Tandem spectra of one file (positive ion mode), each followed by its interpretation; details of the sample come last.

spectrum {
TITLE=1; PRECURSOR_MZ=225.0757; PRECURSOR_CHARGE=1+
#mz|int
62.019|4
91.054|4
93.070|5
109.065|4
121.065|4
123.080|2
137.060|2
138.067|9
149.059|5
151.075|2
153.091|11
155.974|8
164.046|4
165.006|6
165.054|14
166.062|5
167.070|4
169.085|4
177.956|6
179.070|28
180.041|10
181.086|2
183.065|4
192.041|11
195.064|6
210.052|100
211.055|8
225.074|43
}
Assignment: No confident match or formula. Retention 168 s.

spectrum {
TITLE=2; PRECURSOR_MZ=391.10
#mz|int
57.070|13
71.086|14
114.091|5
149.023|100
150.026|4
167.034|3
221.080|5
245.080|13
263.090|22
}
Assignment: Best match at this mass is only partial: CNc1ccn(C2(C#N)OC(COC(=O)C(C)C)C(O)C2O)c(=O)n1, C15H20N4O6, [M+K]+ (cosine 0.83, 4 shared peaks). Low-mass fragments fit 71.086 C5H11+, 57.070 C4H9+. Retention 171 s.

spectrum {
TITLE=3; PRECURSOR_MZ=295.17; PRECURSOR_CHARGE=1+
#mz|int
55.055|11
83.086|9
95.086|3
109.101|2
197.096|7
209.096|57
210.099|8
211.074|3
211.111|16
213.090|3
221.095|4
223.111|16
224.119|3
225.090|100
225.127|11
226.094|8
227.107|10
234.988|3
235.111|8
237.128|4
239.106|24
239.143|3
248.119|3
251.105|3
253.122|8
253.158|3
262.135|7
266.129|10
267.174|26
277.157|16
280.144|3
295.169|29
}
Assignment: Low-mass fragments fit 83.086 C6H11+, 55.055 C4H7+. Retention 174 s.

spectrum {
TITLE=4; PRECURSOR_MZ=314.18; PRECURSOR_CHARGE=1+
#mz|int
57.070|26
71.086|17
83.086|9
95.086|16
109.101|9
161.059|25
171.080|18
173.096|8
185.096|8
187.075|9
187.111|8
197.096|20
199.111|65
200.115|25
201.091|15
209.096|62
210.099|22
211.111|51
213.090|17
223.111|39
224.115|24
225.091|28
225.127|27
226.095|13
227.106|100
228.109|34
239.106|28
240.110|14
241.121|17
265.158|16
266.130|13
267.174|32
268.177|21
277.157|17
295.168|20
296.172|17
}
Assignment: Low-mass fragments fit 109.101 C8H13+, 95.086 C7H11+, 83.086 C6H11+, 71.086 C5H11+, 57.070 C4H9+. Retention 174 s.

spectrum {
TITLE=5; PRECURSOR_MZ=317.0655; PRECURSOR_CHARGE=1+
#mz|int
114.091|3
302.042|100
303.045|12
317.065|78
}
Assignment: Unknown. Retention 179 s.

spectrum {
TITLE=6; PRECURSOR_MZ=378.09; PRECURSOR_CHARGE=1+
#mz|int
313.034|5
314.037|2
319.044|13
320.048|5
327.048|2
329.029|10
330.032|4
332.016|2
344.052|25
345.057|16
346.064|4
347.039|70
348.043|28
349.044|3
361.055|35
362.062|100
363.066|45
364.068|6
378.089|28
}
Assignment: The ion is C18H17O9+. The selected precursor is its M+1 isotope peak. Retention 180 s.

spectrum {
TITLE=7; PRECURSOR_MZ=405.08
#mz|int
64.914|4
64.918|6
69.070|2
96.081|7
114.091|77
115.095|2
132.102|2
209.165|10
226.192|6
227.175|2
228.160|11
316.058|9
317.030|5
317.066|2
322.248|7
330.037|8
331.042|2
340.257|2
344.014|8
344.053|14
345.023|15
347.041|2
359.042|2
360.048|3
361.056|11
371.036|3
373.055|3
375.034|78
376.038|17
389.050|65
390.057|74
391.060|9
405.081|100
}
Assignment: Low-mass fragments fit 114.091 C6H12NO+, 96.081 C6H10N+. Retention 181 s.

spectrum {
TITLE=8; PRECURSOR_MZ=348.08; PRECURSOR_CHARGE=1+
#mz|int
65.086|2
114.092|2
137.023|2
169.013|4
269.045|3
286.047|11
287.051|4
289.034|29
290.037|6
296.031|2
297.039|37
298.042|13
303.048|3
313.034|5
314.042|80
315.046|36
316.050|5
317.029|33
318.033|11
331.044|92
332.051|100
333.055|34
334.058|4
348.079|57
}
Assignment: Best ion formula, uncertain: C17H15O8+. The selected precursor is its M+1 isotope peak. Retention 182 s.

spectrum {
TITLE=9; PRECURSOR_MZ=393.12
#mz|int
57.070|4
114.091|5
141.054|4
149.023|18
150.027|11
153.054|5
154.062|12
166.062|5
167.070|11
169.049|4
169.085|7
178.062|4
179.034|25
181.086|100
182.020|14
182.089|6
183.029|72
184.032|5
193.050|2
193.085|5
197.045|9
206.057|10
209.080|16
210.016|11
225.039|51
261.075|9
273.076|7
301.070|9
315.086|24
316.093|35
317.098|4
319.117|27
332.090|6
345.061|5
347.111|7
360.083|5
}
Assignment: Low-mass fragments fit 153.054 C8H9O3+, 114.091 C6H12NO+. Retention 183 s.

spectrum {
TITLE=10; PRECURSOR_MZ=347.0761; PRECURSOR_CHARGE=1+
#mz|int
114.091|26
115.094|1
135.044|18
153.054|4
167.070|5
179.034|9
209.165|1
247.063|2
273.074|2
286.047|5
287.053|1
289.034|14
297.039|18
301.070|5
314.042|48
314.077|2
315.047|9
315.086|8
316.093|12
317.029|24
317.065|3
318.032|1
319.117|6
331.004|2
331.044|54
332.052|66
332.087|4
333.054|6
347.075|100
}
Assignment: Low-mass fragments fit 153.054 C8H9O3+, 114.091 C6H12NO+. Retention 184 s.

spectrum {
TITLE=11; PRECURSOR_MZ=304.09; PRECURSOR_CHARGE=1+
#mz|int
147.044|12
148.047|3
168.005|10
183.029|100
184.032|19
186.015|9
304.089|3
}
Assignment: Unknown. Retention 190 s.

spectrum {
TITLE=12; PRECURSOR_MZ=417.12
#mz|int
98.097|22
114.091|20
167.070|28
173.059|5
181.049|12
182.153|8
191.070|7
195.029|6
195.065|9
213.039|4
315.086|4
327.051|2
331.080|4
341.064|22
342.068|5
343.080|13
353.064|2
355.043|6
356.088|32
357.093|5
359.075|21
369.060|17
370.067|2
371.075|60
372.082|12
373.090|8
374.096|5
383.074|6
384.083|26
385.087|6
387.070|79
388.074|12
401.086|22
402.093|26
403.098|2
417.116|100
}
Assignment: Low-mass fragments fit 114.091 C6H12NO+, 98.097 C6H12N+. Retention 193 s.

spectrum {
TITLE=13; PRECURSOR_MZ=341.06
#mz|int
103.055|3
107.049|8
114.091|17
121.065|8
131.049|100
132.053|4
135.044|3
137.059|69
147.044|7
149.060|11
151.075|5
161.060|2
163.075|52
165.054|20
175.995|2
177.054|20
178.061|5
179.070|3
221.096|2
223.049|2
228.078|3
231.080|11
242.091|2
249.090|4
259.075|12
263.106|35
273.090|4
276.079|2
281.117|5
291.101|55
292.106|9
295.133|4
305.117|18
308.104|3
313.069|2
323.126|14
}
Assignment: Low-mass fragments fit 121.065 C8H9O+, 107.049 C7H7O+. Retention 196 s.

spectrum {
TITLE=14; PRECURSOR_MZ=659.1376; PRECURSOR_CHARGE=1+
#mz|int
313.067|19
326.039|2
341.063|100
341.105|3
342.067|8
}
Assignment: No annotation. Retention 199 s.

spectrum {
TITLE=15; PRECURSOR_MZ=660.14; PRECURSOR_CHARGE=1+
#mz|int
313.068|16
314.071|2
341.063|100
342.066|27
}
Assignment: Best ion formula, uncertain: C32H28NaO14+. The selected precursor is its M+1 isotope peak. Retention 199 s.

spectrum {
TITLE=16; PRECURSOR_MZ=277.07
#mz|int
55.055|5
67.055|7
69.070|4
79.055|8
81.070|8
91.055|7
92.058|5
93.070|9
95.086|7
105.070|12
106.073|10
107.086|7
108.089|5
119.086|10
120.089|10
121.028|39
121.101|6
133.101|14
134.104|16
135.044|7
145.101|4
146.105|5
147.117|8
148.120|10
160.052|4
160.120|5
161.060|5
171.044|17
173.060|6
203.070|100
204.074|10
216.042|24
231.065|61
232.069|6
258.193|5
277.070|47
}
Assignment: Low-mass fragments fit 119.086 C9H11+, 107.086 C8H11+, 105.070 C8H9+, 95.086 C7H11+, 93.070 C7H9+, 91.055 C7H7+, 81.070 C6H9+, 79.055 C6H7+, 67.055 C5H7+. Retention 200 s.

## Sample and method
Organism: Euphorbiaceae
Mass spectrometer: Q-Exactive Plus
Preparation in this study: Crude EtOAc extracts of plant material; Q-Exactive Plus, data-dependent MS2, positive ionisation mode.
Material: plant crude extract
Setting: New Caledonia
Method: Q-Exactive Plus, ddMS2, positive mode
Extract: ethyl acetate
Title: New Caledonian Euphorbiaceae part1
